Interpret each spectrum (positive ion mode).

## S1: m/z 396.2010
Top | 361.1649 [C20H25O6+ loss of H2O + NH3] 379.1749 [C20H27O7+ loss of NH3]
High | 315.1596 [C19H23O4+ loss of CH7NO3] 333.1697 [C19H25O5+ loss of CH5NO2] 343.1551 [C20H23O5+ loss of 2 H2O + NH3] 343.1883 347.1497 [C19H23O6+ loss of CH7NO] 355.1516 361.2026
Mid | 109.0648 [C7H9O+] 133.1015 [C10H13+] 159.1170 [C12H15+] 187.1125 [C13H15O+] 231.1387 [C15H19O2+] 255.1379 [C17H19O2+] 269.1546 [C18H21O2+] 273.1487 [C17H21O3+] 287.1638 [C18H23O3+] 297.1486 [C19H21O3+ loss of CH9NO4] 297.1845 299.1648 [C19H23O3+ loss of CH7NO4] 301.1445 [C18H21O4+ loss of C2H9NO3] 315.1959 319.1541 [C18H23O5+ loss of C2H7NO2] 325.1807 333.2073 355.1901 379.2129
-> C20H30NO7+; most likely C20H26O7 as [M+NH4]+. No structure assigned. This scan alone may not settle the call. (p = 0.84). RT 7.6 min.

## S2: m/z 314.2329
Top | 261.1854 [C17H25O2+ loss of 2 H2O + NH3] 269.2669
High | 81.0702 [C6H9+] 95.0860 [C7H11+] 107.0857 [C8H11+] 109.1013 [C8H13+] 121.1017 [C9H13+] 279.1967 [C17H27O3+ loss of H2O + NH3] 279.2333 296.3326 297.2074
Mid | 85.1014 [C6H13+] 91.0547 [C7H7+] 93.0705 [C7H9+] 123.1168 [C9H15+] 131.0862 [C10H11+] 133.1014 [C10H13+] 135.0806 [C9H11O+] 137.0964 [C9H13O+] 157.1021 [C12H13+] 159.1174 [C12H15+] 195.1384 [C12H19O2+] 225.1655 243.2115 261.2219 268.2646 273.1854 296.2600
-> C17H32NO4+; most likely C17H28O4 as [M+NH4]+. No structure assigned. (p = 0.83). RT 9.8 min.

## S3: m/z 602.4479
Top | 89.0598 [C4H9O2+] 133.0861 [C6H13O3+]
Mid | 85.1015 [C6H13+] 87.0444 [C4H7O2+] 117.0915 [C6H13O2+] 177.1125 [C8H17O4+] 193.8899 585.4266
Low | 119.0859 [C9H11+]
-> Tentatively CCCCCCCCCOCCOCCOCCOCCOCCOCCOCCOCCOCCOCCO (C29H60O11, [M+NH4]+). Likely class: Organooxygen compounds. (p = 0.58). RT 10.0 min.
Chance of each structure for C29H60O11 [M+NH4]+: CCCCCCCCCOCCOCCOCCOCCOCCOCCOCCOCCOCCOCCO (0.58); other (0.42)

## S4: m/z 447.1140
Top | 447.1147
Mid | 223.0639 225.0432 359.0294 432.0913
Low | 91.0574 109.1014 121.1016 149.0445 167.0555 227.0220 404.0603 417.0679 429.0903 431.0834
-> Likely siloxane background ion. (p = 0.95). RT 10.2 min.

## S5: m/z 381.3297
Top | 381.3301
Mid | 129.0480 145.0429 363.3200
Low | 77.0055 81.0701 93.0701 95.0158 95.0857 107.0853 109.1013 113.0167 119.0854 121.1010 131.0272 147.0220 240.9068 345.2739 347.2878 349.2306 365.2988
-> Mass differences fit H2O to 363.3200. Fragments with one fitting formula: 121.1010 C9H13+, 109.1013 C8H13+, 95.0857 C7H11+, 81.0701 C6H9+. RT 10.4 min.

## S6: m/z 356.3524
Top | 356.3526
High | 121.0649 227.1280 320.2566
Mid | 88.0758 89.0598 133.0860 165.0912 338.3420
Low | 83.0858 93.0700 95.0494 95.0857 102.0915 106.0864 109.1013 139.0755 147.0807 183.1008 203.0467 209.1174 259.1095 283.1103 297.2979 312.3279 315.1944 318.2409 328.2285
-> Mass differences fit H2O to 338.3420. Fragments with one fitting formula: 139.0755 C8H11O2+, 133.0860 C6H13O3+, 121.0649 C8H9O+, 106.0864 C4H12NO2+, 102.0915 C5H12NO+, 93.0700 C7H9+, 89.0598 C4H9O2+, 88.0758 C4H10NO+, 83.0858 C6H11+. Possible markers: 133.0860 (polyethylene glycol unit), 89.0598 (polyethylene glycol unit). RT 10.5 min.

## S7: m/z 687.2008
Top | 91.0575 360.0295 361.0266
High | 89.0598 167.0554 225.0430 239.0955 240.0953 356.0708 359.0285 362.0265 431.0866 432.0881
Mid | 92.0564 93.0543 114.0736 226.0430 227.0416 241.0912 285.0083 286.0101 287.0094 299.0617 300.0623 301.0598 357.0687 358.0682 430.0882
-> Fragments with one fitting formula: 93.0543 C3H9O3+, 89.0598 C4H9O2+. Possible markers: 89.0598 (polyethylene glycol unit). RT 11.6 min.

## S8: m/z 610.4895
Top | 311.2950 [C20H39O2+]
Mid | 89.0600 133.0862 283.1760 [C12H27O7+]
Low | 81.0702 83.0853 93.0459 109.1015 279.7589 283.8491 330.6686 362.9846
-> C32H68NO9+; most likely C32H64O9 as [M+NH4]+. No structure assigned. (p = 0.85). RT 12.0 min.
Chance of each structure for C32H64O9 [M+NH4]+: CCCCCCCCCCCCCCCCCC(=O)OCCOCCOCCOCCOCCOCCOCCO (0.46); other (0.54)

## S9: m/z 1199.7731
Top | 219.1745 [C15H23O+]
High | 1199.7745 [C73H108NaO12+ (precursor)]
Mid | 82.0504 91.8652 117.9631 203.1435 [C14H19O+] 292.1613 306.7845 417.2787 [C29H37O2+] 696.1589 874.5685 897.6138 1101.8627
Low | 109.1453
-> Tentatively Antioxidant 1010, CC(C)(C)c1cc(CCC(=O)OCC(COC(=O)CCc2cc(C(C)(C)C)c(O)c(C(C)(C)C)c2)(COC(=O)CCc2cc(C(C)(C)C)c(O)c(C(C)(C)C)c2)COC(=O)CCc2cc(C(C)(C)C)c(O)c(C(C)(C)C)c2)cc(C(C)(C)C)c1O (C73H108O12, [M+Na]+). Likely class: Carboxylic acids and derivatives. (p = 0.54). RT 12.1 min.

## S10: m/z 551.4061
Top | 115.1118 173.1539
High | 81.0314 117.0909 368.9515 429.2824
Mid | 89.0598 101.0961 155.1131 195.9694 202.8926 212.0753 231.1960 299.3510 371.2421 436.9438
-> Fragments with one fitting formula: 173.1539 C10H21O2+, 117.0909 C6H13O2+, 115.1118 C7H15O+, 101.0961 C6H13O+, 89.0598 C4H9O2+. Tentative formulas, best first: C31H55N2O6+ (53% of fragment height). RT 12.5 min.

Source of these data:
MS platform: Q Exactive
Sample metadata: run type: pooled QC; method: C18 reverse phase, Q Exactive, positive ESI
Study: Lab ETNP 2017 and 2018
